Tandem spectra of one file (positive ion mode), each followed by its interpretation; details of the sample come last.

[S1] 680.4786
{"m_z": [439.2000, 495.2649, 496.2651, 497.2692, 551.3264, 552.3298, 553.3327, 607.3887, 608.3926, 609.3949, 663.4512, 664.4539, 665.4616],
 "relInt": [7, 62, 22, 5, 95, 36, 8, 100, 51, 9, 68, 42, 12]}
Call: [M+NH4]+ of C42H63O4P, probably Tris(2,4-di-tert-butylphenyl)phosphate, CC(C)(C)c1ccc(OP(=O)(Oc2ccc(C(C)(C)C)cc2C(C)(C)C)Oc2ccc(C(C)(C)C)cc2C(C)(C)C)c(C(C)(C)C)c1. Class: Organic phosphoric acids and derivatives. Confidence 0.74. Retention 19.5 min.
Possible structures for C42H63O4P [M+NH4]+ (probability): 0.74 Tris(2,4-di-tert-butylphenyl)phosphate, CC(C)(C)c1ccc(OP(=O)(Oc2ccc(C(C)(C)C)cc2C(C)(C)C)Oc2ccc(C(C)(C)C)cc2C(C)(C)C)c(C(C)(C)C)c1 | 0.26 something else
Peak assignments: m/z 439.2000 C26H32O4P+ | m/z 495.2649 C30H40O4P+ | m/z 551.3264 C34H48O4P+ | m/z 607.3887 C38H56O4P+ loss of C4H11N | m/z 663.4512 C42H64O4P+ loss of NH3

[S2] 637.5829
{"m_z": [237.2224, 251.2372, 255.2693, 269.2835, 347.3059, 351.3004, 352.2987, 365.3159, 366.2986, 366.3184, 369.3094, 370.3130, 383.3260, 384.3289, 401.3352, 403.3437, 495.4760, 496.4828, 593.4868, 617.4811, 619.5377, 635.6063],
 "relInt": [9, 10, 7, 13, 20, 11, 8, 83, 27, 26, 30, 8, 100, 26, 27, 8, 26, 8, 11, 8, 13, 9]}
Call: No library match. Ranked ion formulas (unconfirmed): C39H77N2O4+ 0.30. Retention 17.5 min.

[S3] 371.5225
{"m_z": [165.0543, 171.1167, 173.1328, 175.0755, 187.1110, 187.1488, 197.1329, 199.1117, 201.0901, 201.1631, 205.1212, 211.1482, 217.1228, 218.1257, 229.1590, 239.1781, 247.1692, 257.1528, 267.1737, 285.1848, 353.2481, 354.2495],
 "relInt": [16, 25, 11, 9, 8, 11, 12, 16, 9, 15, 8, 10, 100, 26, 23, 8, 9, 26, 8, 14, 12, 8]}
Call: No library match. Formula: undetermined. By mass alone: 171.1167 C13H15+. Retention 15.6 min.

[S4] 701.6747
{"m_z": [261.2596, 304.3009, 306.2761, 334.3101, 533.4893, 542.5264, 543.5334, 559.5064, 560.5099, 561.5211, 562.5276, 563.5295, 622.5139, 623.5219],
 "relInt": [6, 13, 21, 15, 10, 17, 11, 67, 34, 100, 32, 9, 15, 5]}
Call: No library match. Ranked ion formulas (unconfirmed): C42H89N2O5+ 0.19. Retention 19.1 min.

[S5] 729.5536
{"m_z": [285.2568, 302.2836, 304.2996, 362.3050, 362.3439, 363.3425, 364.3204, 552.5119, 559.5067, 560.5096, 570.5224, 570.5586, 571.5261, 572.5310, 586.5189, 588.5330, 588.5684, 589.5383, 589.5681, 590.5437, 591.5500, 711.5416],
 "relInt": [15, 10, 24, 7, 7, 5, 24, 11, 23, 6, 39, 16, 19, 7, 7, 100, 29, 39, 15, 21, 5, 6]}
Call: A weak lead: PE-Cer 38:3;O3, C40H77N2O7P, [M+H]+. Confidence 0.83. Retention 17.5 min.
Peak assignments: m/z 285.2568 C21H33+ | m/z 302.2836 C21H36N+ | m/z 304.2996 C21H38N+ | m/z 362.3050 C23H40NO2+ | m/z 362.3439 C24H44NO+ | m/z 364.3204 C23H42NO2+ | m/z 552.5119 C38H66NO+ | m/z 570.5224 C38H68NO2+ | m/z 570.5586 C39H72NO+ | m/z 586.5189 C38H68NO3+ | m/z 588.5330 C38H70NO3+ | m/z 588.5684 C39H74NO2+ | m/z 711.5416 C40H76N2O6P+ loss of H2O

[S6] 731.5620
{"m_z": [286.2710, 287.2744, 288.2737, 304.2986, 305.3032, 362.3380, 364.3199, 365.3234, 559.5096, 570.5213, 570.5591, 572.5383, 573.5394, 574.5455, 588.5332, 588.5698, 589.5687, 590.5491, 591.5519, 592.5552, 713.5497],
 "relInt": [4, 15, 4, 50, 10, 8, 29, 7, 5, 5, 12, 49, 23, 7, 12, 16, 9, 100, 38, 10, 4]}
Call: A weak lead: PE-Cer 38:2;O3, C40H79N2O7P, [M+H]+. Confidence 0.53. Retention 19.1 min.
Peak assignments: m/z 287.2744 C21H35+ | m/z 304.2986 C21H38N+ | m/z 364.3199 C23H42NO2+ | m/z 559.5096 C37H67O3+ | m/z 570.5591 C39H72NO+ | m/z 572.5383 C38H70NO2+ | m/z 588.5332 C38H70NO3+ | m/z 588.5698 C39H74NO2+ | m/z 590.5491 C38H72NO3+

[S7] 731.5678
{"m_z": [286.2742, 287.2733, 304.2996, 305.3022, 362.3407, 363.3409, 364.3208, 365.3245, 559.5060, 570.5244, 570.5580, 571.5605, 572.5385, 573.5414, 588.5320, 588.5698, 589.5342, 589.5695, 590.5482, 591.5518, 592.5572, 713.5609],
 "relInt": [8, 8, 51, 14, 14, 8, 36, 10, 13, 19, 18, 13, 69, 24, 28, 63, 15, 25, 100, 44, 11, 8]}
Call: A weak lead: PE-Cer 38:2;O3, C40H79N2O7P, [M+H]+. Confidence 0.53. Retention 18.5 min.
Peak assignments: m/z 286.2742 C17H36NO2+ | m/z 287.2733 C21H35+ | m/z 304.2996 C21H38N+ | m/z 362.3407 C24H44NO+ | m/z 364.3208 C23H42NO2+ | m/z 570.5244 C38H68NO2+ | m/z 572.5385 C38H70NO2+ | m/z 588.5698 C39H74NO2+ | m/z 590.5482 C38H72NO3+ | m/z 713.5609 C40H78N2O6P+ loss of H2O

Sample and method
Organism or sample type: Sorangium cellulosum
MS platform: maXis 4G
Method: auto-MS2
Extract: culture extract
Medium: H medium
Strain: So ceGT47
Study: Sorangium cellulosum So ce38 and So ceGT47, various media, auto-MS2 and SPL-MS2
